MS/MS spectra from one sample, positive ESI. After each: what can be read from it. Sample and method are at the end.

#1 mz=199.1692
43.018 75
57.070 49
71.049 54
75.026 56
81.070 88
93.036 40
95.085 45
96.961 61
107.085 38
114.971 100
C12H23O2+; most likely C12H22O2 as [M+H]+. No structure assigned. tR 763 s. Collision energy 20.
Assigned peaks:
107.085 C8H11+ (C4H12O2 lost)
95.085 C7H11+ (C5H12O2 lost)
81.070 C6H9+ (C6H14O2 lost)
71.049 C4H7O+ (C8H16O lost)
57.070 C4H9+ (C8H14O2 lost)
43.018 C2H3O+ (C10H20O lost)

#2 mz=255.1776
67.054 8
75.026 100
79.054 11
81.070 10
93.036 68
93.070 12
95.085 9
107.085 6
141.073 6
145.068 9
Candidate ion formulas, none certain: C15H27OS+ (score 0.88, explains 96%). If C15H27OS+: peaks explained: 145.068 C7H13OS+, 141.073 C8H13S+, 107.085 C8H11+, 95.085 C7H11+, 93.070 C7H9+, 93.036 C3H9OS+, 81.070 C6H9+, 79.054 C6H7+, 75.026 C3H7S+, 67.054 C5H7+. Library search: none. tR 765 s. Collision energy 35.

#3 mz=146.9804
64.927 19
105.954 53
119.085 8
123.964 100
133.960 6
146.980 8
Reads as inorganic or metal-containing ion. tR 770 s. Collision energy 20.

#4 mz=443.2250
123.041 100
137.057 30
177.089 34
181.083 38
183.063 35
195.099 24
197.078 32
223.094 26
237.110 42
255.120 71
C20H36NaO9+; most likely C20H36O9 as [M+Na]+. No structure assigned. tR 770 s. Collision energy 35.
Assigned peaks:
255.120 C11H20NaO5+ (C9H16O4 lost)
237.110 C11H18NaO4+
223.094 C10H16NaO4+
197.078 C8H14NaO4+
195.099 C9H16NaO3+
183.063 C7H12NaO4+
181.083 C8H14NaO3+
177.089 C9H14NaO2+
137.057 C6H10NaO2+
123.041 C5H8NaO2+

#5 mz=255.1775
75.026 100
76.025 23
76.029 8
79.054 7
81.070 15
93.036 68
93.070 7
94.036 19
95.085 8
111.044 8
Best ion formula, uncertain: C15H25O3+. The selected precursor is its M+2 isotope peak. tR 777 s. Collision energy 35.

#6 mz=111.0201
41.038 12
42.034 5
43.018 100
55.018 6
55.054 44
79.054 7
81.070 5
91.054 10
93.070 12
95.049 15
Fragments with one fitting formula: 55.018 C3H3O+, 43.018 C2H3O+. No confident formula. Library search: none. tR 764 s. Collision energy 35.

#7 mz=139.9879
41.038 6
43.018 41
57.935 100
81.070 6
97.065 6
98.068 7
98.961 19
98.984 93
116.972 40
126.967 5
Reads as inorganic or metal-containing ion. This scan alone may not settle the call. tR 777 s. Collision energy 35.

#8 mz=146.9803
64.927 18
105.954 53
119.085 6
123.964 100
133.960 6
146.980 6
Reads as inorganic or metal-containing ion. tR 761 s. Collision energy 20.

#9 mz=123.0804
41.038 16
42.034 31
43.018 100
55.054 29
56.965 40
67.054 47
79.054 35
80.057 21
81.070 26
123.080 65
C8H11O+; most likely C8H10O as [M+H]+. No structure assigned. tR 766 s. Collision energy 45.
Assigned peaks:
123.080 precursor
81.070 C6H9+ (C2H2O lost)
79.054 C6H7+ (C2H4O lost)
67.054 C5H7+ (C3H4O lost)
55.054 C4H7+ (C4H4O lost)
43.018 C2H3O+ (C6H8 lost)
41.038 C3H5+ (C5H6O lost)

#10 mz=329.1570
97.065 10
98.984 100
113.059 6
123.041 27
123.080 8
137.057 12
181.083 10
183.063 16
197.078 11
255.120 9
Best ion formula, uncertain: C14H26NaO7+. This spectrum alone may not be enough to confirm it. tR 769 s. Collision energy 35.
Assigned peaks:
255.120 C11H20NaO5+ (C3H6O2 lost)
197.078 C8H14NaO4+ (C6H12O3 lost)
183.063 C7H12NaO4+ (C7H14O3 lost)
181.083 C8H14NaO3+ (C6H12O4 lost)
137.057 C6H10NaO2+ (C8H16O5 lost)
123.080 C8H11O+
123.041 C5H8NaO2+
113.059 C6H9O2+
97.065 C6H9O+

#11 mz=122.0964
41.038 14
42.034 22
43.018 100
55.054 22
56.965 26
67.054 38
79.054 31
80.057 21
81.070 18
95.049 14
Best ion formula, uncertain: C8H12N+. Much of the strong signal is not assigned to this ion. tR 777 s. Collision energy 45.

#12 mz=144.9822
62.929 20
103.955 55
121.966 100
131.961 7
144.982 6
Reads as inorganic or metal-containing ion. tR 765 s. Collision energy 20.

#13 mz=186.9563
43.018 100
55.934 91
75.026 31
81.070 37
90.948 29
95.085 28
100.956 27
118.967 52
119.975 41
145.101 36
Likely iron adduct ion: FeC4H5NO4+. tR 760 s. Collision energy 35.

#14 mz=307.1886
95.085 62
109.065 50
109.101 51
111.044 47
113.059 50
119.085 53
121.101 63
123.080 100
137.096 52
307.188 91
Fragments with one fitting formula: 137.096 C9H13O+, 123.080 C8H11O+, 121.101 C9H13+, 119.085 C9H11+, 113.059 C6H9O2+, 111.044 C6H7O2+, 109.101 C8H13+, 109.065 C7H9O+, 95.085 C7H11+. Candidate ion formulas, none certain: C16H28NaO4+ (score 0.15, explains 100%). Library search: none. tR 768 s. Collision energy 35.

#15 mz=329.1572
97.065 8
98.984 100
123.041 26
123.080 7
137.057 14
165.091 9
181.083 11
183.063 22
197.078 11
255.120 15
Fragments with one fitting formula: 165.091 C10H13O2+, 123.080 C8H11O+, 97.065 C6H9O+. Candidate ion formulas, none certain: C14H26NaO7+ (score 0.25, explains 100%). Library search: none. tR 774 s. Collision energy 35.

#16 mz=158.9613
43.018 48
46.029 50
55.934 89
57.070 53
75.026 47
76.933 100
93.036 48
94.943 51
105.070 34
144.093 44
Likely iron adduct ion: FeC3H5NO3+. This scan alone may not settle the call. tR 767 s. Collision energy 35.

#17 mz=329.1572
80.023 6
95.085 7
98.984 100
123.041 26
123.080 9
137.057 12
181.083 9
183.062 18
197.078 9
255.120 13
Best ion formula, uncertain: C14H26NaO7+. This spectrum alone may not be enough to confirm it. tR 764 s. Collision energy 35.
Assigned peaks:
255.120 C11H20NaO5+ (C3H6O2 lost)
197.078 C8H14NaO4+ (C6H12O3 lost)
183.062 C7H12NaO4+ (C7H14O3 lost)
181.083 C8H14NaO3+ (C6H12O4 lost)
137.057 C6H10NaO2+ (C8H16O5 lost)
123.080 C8H11O+
123.041 C5H8NaO2+
95.085 C7H11+

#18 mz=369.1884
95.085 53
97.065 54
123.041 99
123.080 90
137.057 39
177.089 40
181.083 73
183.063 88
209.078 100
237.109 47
C17H30NaO7+; most likely C17H30O7 as [M+Na]+. No structure assigned. This scan alone may not settle the call. tR 778 s. Collision energy 35.
Assigned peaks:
237.109 C11H18NaO4+ (C6H12O3 lost)
209.078 C9H14NaO4+ (C8H16O3 lost)
183.063 C7H12NaO4+ (C10H18O3 lost)
181.083 C8H14NaO3+ (C9H16O4 lost)
177.089 C9H14NaO2+ (C8H16O5 lost)
137.057 C6H10NaO2+
123.080 C8H11O+
123.041 C5H8NaO2+
97.065 C6H9O+
95.085 C7H11+

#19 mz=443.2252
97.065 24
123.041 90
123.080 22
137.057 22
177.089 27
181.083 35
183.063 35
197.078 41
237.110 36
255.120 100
C20H36NaO9+; most likely C20H36O9 as [M+Na]+. No structure assigned. tR 765 s. Collision energy 35.
Assigned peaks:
255.120 C11H20NaO5+ (C9H16O4 lost)
237.110 C11H18NaO4+
197.078 C8H14NaO4+
183.063 C7H12NaO4+
181.083 C8H14NaO3+
177.089 C9H14NaO2+
137.057 C6H10NaO2+
123.080 C8H11O+
123.041 C5H8NaO2+
97.065 C6H9O+

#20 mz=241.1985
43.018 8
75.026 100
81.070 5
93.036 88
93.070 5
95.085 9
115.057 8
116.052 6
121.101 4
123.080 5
Best ion formula, uncertain: C14H26NO2+. The selected precursor is its M+1 isotope peak. tR 776 s. Collision energy 35.

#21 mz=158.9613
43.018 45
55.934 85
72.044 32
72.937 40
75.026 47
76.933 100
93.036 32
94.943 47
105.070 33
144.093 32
Likely iron adduct ion: FeC3H5NO3+. This scan alone may not settle the call. tR 762 s. Collision energy 35.

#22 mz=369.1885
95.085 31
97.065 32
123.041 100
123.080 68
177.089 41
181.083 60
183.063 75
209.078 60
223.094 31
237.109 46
C17H30NaO7+; most likely C17H30O7 as [M+Na]+. No structure assigned. tR 761 s. Collision energy 35.
Assigned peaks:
237.109 C11H18NaO4+ (C6H12O3 lost)
223.094 C10H16NaO4+ (C7H14O3 lost)
209.078 C9H14NaO4+ (C8H16O3 lost)
183.063 C7H12NaO4+ (C10H18O3 lost)
181.083 C8H14NaO3+ (C9H16O4 lost)
177.089 C9H14NaO2+ (C8H16O5 lost)
123.080 C8H11O+
123.041 C5H8NaO2+
97.065 C6H9O+
95.085 C7H11+

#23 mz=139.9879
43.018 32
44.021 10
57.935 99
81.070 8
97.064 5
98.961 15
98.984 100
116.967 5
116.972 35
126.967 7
Reads as inorganic or metal-containing ion. This scan alone may not settle the call. tR 772 s. Collision energy 35.

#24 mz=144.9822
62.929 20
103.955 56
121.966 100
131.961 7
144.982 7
Reads as inorganic or metal-containing ion. tR 770 s. Collision energy 20.

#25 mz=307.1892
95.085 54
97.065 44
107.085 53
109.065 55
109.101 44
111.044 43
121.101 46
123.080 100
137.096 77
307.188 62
Fragments with one fitting formula: 137.096 C9H13O+, 123.080 C8H11O+, 121.101 C9H13+, 111.044 C6H7O2+, 109.101 C8H13+, 109.065 C7H9O+, 107.085 C8H11+, 97.065 C6H9O+, 95.085 C7H11+. No confident formula. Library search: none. tR 761 s. Collision energy 35.

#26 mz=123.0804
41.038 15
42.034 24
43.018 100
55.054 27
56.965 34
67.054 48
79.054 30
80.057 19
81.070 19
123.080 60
C8H11O+; most likely C8H10O as [M+H]+. No structure assigned. tR 771 s. Collision energy 45.
Assigned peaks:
123.080 precursor
81.070 C6H9+ (C2H2O lost)
79.054 C6H7+ (C2H4O lost)
67.054 C5H7+ (C3H4O lost)
55.054 C4H7+ (C4H4O lost)
43.018 C2H3O+ (C6H8 lost)
41.038 C3H5+ (C5H6O lost)

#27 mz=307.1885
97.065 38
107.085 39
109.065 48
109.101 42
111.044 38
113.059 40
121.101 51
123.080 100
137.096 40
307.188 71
Best ion formula, uncertain: C16H28NaO4+. Another ion of the same compound would help confirm this. tR 778 s. Collision energy 35.
Assigned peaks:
307.188 precursor
137.096 C9H13O+ (C7H15NaO3 lost)
123.080 C8H11O+ (C8H17NaO3 lost)
121.101 C9H13+ (C7H15NaO4 lost)
113.059 C6H9O2+ (C10H19NaO2 lost)
111.044 C6H7O2+ (C10H21NaO2 lost)
109.101 C8H13+ (C8H15NaO4 lost)
109.065 C7H9O+ (C9H19NaO3 lost)
107.085 C8H11+
97.065 C6H9O+

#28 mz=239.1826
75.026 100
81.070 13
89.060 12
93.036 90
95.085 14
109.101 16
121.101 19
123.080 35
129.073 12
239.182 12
Fragments with one fitting formula: 121.101 C9H13+, 109.101 C8H13+, 95.085 C7H11+, 81.070 C6H9+. No confident formula. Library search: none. The spectrum may be mixed. tR 768 s. Collision energy 20.

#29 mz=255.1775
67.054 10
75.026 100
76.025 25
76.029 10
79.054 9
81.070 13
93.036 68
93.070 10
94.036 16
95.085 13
Candidate ion formulas, none certain: C15H27OS+ (score 0.59, explains 69%). If C15H27OS+: fragment formulas: 95.085 C7H11+, 93.070 C7H9+, 93.036 C3H9OS+, 81.070 C6H9+, 79.054 C6H7+, 75.026 C3H7S+, 67.054 C5H7+. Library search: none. tR 768 s. Collision energy 35.

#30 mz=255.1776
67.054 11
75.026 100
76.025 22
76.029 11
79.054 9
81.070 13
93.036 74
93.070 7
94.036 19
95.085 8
Candidate ion formulas, none certain: C15H27OS+ (score 0.60, explains 66%). If C15H27OS+: main product ions: 95.085 C7H11+, 93.070 C7H9+, 93.036 C3H9OS+, 81.070 C6H9+, 79.054 C6H7+, 75.026 C3H7S+, 67.054 C5H7+. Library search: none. tR 760 s. Collision energy 35.

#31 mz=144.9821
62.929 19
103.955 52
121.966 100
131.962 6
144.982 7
Reads as inorganic or metal-containing ion. tR 775 s. Collision energy 20.

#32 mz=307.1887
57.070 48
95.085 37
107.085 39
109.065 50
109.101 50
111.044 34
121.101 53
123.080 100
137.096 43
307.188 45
Fragments with one fitting formula: 137.096 C9H13O+, 123.080 C8H11O+, 121.101 C9H13+, 111.044 C6H7O2+, 109.101 C8H13+, 109.065 C7H9O+, 107.085 C8H11+, 95.085 C7H11+, 57.070 C4H9+. No confident formula. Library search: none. tR 773 s. Collision energy 35.

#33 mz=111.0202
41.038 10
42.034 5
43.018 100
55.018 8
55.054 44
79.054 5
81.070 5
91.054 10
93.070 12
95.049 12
Fragments with one fitting formula: 55.018 C3H3O+, 43.018 C2H3O+. No confident formula. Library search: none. tR 769 s. Collision energy 35.

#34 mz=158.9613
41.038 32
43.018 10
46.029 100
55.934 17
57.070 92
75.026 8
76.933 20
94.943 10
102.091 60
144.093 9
No confident formula. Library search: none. tR 777 s. Collision energy 35.

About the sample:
Sample origin: Homo sapiens
MS platform: Thermo Orbitrap Fusion Lumos Tribrid
Study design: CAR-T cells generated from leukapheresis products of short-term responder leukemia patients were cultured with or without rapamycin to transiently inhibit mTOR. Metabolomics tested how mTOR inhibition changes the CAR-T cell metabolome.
Sample: method: reversed-phase positive mode; material: CAR-T cells; health: leukemia, short-term responder to CD19 CAR T therapy; treatment: rapamycin (mTOR inhibitor); outcome: Short term responders
Title: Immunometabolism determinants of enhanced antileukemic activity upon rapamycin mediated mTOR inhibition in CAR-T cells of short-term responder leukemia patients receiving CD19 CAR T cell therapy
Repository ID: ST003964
